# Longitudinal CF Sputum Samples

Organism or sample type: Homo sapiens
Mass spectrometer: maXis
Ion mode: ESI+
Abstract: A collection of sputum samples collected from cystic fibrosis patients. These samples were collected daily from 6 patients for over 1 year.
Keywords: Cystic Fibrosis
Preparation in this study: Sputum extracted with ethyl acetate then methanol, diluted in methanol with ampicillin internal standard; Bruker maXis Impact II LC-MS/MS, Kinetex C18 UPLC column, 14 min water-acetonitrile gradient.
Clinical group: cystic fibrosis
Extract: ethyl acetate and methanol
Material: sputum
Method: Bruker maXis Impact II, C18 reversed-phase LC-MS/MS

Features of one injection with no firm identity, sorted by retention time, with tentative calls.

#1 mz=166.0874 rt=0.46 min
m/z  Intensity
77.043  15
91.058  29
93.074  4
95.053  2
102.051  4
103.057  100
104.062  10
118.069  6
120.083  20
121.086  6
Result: Ion formula probably C9H12NO2+. Much of the strong signal is not assigned to this ion.

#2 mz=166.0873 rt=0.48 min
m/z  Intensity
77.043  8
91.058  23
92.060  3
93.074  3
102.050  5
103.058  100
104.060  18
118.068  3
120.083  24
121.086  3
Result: Ion formula probably C9H12NO2+. Much of the strong signal is not assigned to this ion.

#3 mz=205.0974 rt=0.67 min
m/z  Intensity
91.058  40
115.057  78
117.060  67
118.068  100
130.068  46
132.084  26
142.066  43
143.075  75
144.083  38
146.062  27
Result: Ion formula probably C11H13N2O2+. This scan alone may not settle the call. Much of the strong signal is not assigned to this ion.

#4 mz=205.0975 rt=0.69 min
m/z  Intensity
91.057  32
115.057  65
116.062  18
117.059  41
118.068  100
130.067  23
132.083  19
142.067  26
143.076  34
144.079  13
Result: Ion formula probably C11H13N2O2+. This scan alone may not settle the call. Much of the strong signal is not assigned to this ion.

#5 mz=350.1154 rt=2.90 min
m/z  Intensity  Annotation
91.057  36  C4H11S+
106.069  100  C4H12NS+
110.076  35
120.083  26
129.104  25
130.067  17
136.076  31  C8H10NO+
137.072  19  C7H9N2O+
146.061  17  C9H8NO+
164.056  28
Result: [M+H]+ of C16H19N3O4S; a weak lead is Ampicillin, CC1(C)SC2C(NC(=O)C(N)c3ccccc3)C(=O)N2C1C(=O)O or something close to it. Likely class: Lactams. Estimated probability 0.58.
Candidates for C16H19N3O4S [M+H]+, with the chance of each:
- 0.58 Ampicillin, CC1(C)SC2C(NC(=O)C(N)c3ccccc3)C(=O)N2C1C(=O)O
- 0.42 none of these

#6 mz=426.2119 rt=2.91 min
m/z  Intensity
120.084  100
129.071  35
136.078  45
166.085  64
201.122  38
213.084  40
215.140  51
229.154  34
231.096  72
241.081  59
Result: Ion formula probably C22H28N5O4+. This scan alone may not settle the call.

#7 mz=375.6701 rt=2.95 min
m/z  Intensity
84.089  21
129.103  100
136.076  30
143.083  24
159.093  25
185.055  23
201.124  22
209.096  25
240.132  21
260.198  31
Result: Fragments with one fitting formula: 129.103 C6H13N2O+.

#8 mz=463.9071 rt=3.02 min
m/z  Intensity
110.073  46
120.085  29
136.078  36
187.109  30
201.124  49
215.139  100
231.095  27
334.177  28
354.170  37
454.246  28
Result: Unknown.

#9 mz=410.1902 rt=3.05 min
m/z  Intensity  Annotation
86.101  13
129.104  16
136.079  14
143.119  8  C7H15N2O+
165.055  7  C9H9O3+
182.083  12  C9H12NO3+
201.124  100  C9H17N2O3+
240.136  8  C11H18N3O3+ loss of C8H10O4
251.100  14
386.173  8
Result: C19H28N3O7+; most likely C19H27N3O7 as [M+H]+. No structure assigned. Estimated probability 0.82.
Candidates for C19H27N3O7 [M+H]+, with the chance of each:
- 0.14 Asp-Ile-Tyr, CCC(C)C(NC(=O)C(N)CC(=O)O)C(=O)NC(Cc1ccc(O)cc1)C(=O)O
- 0.12 Ile-Asp-Tyr, CCC(C)C(N)C(=O)NC(CC(=O)O)C(=O)NC(Cc1ccc(O)cc1)C(=O)O
- 0.09 Asp-Leu-Tyr, CC(C)CC(NC(=O)C(N)CC(=O)O)C(=O)NC(Cc1ccc(O)cc1)C(=O)O
- 0.07 Leu-Asp-Tyr, CC(C)CC(N)C(=O)NC(CC(=O)O)C(=O)NC(Cc1ccc(O)cc1)C(=O)O
- 0.58 none of these

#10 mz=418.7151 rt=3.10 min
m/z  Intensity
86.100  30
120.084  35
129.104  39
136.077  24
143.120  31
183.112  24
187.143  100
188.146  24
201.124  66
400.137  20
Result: Fragments with one fitting formula: 136.077 C8H10NO+. Often a marker: 136.077 (tyrosine immonium); isomers are possible.

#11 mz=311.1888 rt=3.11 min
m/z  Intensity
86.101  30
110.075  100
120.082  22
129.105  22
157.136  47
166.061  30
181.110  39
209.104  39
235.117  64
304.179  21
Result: Fragments with one fitting formula: 120.082 C8H10N+. Often a marker: 120.082 (phenylalanine immonium); isomers are possible.

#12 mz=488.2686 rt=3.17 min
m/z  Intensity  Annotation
86.101  35
110.075  29
129.105  65
159.093  31  C10H11N2+
197.130  59  C10H17N2O2+
201.124  100  C9H17N2O3+
202.125  27
215.139  52
226.119  27  C10H16N3O3+
229.119  78  C10H17N2O4+
Result: Ion formula probably C21H38N5O8+. This scan alone may not settle the call. Estimated probability 0.71.

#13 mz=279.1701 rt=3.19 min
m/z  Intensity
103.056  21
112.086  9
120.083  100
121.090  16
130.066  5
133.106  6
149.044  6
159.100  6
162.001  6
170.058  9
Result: C15H23N2O3+; most likely C15H22N2O3 as [M+H]+. No structure assigned. Much of the strong signal is not assigned to this ion.

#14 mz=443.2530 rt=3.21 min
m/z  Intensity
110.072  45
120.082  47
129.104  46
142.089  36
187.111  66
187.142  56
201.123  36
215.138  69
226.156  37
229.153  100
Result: Fragments with one fitting formula: 129.104 C6H13N2O+, 120.082 C8H10N+. Often a marker: 120.082 (phenylalanine immonium); isomers are possible.

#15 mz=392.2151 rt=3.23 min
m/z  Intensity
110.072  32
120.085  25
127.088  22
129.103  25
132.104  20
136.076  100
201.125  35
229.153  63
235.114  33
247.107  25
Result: Ion formula probably C20H30N3O5+. This scan alone may not settle the call.

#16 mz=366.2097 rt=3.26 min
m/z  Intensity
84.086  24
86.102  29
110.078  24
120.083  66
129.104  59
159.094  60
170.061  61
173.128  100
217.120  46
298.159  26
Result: Ion formula probably C14H33NNaO8+. Another ion of the same compound would help confirm this. Much of the strong signal is not assigned to this ion.

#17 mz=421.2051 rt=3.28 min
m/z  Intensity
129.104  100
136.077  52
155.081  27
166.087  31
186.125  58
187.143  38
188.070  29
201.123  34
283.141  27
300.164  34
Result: No confident match or formula.

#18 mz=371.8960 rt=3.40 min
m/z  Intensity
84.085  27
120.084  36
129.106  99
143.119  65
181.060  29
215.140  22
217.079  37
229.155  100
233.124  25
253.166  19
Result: Fragments with one fitting formula: 143.119 C7H15N2O+.

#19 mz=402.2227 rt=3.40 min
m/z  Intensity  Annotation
173.128  100  C8H17N2O2+
185.106  29
187.147  16
201.124  17  C9H17N2O3+
237.136  25  C10H21O6+ loss of C8H11N3O
238.137  21  C17H18O+•
254.160  50  C10H24NO6+ loss of C8H8N2O
302.164  25  C17H22N2O3+•
350.168  26
384.206  18
Result: Ion formula probably C18H32N3O7+. This scan alone may not settle the call. Estimated probability 0.80.

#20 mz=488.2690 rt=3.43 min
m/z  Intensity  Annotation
101.078  22
173.131  25
201.122  100
215.139  37  C10H19N2O3+
229.119  41  C10H17N2O4+
240.134  25  C11H18N3O3+
242.149  55
243.134  62
245.080  24  C12H11N3O3+•
260.162  26  C11H22N3O4+
Result: C21H38N5O8+; most likely C21H37N5O8 as [M+H]+. No structure assigned. This scan alone may not settle the call. Estimated probability 0.88.

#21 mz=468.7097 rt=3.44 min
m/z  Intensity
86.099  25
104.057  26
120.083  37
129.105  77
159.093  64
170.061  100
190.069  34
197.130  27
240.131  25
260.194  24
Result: Unknown.

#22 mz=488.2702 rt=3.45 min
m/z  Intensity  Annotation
120.084  12
197.129  17  C10H17N2O2+
201.124  100  C9H17N2O3+
215.139  33
229.119  29  C10H17N2O4+
242.149  62
243.135  61  C11H19N2O4+
260.159  21
263.146  11
357.174  18
Result: C21H38N5O8+; most likely C21H37N5O8 as [M+H]+. No structure assigned. Estimated probability 0.89.

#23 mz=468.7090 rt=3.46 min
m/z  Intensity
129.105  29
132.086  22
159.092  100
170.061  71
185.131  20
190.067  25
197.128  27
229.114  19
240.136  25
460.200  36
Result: Fragments with one fitting formula: 159.092 C10H11N2+. Often a marker: 159.092 (tryptophan immonium); isomers are possible.

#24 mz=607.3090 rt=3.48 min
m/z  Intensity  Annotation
120.084  100
129.105  46
136.077  47  C8H10NO+
157.135  54
177.102  72  C8H11N5+•
185.131  48
201.089  63
201.127  43  C12H15N3+•
229.156  50  C11H21N2O3+
242.151  76  C11H20N3O3+
Result: C28H43N6O9+; most likely C28H42N6O9 as [M+H]+. No structure assigned. Estimated probability 0.73.

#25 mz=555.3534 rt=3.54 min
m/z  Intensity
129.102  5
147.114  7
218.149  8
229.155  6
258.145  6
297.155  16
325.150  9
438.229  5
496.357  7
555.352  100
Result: No confident match or formula.

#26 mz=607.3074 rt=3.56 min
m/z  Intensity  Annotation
120.083  55
157.134  54  C8H17N2O+
177.104  76  C10H13N2O+
185.129  92  C9H17N2O2+
201.087  84  C8H13N2O4+
205.097  72  C9H11N5O+•
242.150  100  C11H20N3O3+
277.116  32  C9H17N4O6+
334.138  43  C11H20N5O7+
361.220  56
Result: C28H43N6O9+; most likely C28H42N6O9 as [M+H]+. No structure assigned. Estimated probability 0.80.
Candidates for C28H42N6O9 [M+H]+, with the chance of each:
- 0.11 CC(C)CC(NC(=O)C(C)N)C(=O)NCC(=O)NC(Cc1ccccc1)C(=O)NC(CCC(=O)O)C(=O)NC(C)C(=O)O (in silico)
- 0.89 none of these

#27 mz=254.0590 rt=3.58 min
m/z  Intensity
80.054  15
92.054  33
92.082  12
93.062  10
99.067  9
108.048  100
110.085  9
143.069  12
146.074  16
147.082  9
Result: C10H12N3O3S+; most likely C10H11N3O3S as [M+H]+. No structure assigned.

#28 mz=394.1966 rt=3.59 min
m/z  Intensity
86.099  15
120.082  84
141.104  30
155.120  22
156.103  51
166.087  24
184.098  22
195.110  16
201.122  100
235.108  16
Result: C19H28N3O6+; most likely C19H27N3O6 as [M+H]+. No structure assigned.

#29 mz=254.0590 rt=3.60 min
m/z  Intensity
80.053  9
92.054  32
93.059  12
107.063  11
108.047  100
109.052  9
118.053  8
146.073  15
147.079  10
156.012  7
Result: C10H12N3O3S+; most likely C10H11N3O3S as [M+H]+. No structure assigned.

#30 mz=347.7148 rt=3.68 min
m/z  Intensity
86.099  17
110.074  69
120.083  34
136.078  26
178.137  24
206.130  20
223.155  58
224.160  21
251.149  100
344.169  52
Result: Unassigned.

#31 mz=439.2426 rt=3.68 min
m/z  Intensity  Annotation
116.073  42
120.083  100
141.106  17
147.113  23  C6H15N2O2+
173.129  38  C8H17N2O2+
201.124  79  C9H17N2O3+
211.145  21  C11H19N2O2+
260.196  16
277.116  18
355.170  18
Result: Ion formula probably C22H35N2O7+. This scan alone may not settle the call. Estimated probability 0.77.

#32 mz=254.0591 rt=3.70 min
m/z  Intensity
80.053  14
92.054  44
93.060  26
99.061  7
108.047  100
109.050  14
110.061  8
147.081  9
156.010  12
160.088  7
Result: C10H12N3O3S+; most likely C10H11N3O3S as [M+H]+. No structure assigned.

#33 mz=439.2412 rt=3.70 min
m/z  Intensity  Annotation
120.083  18
129.106  13
136.078  11
147.113  17  C6H15N2O2+
183.113  22  C9H15N2O2+
201.124  100  C9H17N2O3+
243.108  20
260.197  16
390.174  15
407.260  12
Result: Ion formula probably C22H35N2O7+. This scan alone may not settle the call. Estimated probability 0.74.

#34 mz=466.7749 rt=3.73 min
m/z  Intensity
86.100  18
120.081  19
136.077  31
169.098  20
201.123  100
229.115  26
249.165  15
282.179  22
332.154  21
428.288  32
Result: Fragments with one fitting formula: 136.077 C8H10NO+, 120.081 C8H10N+. Often a marker: 136.077 (tyrosine immonium), 120.081 (phenylalanine immonium); isomers are possible.
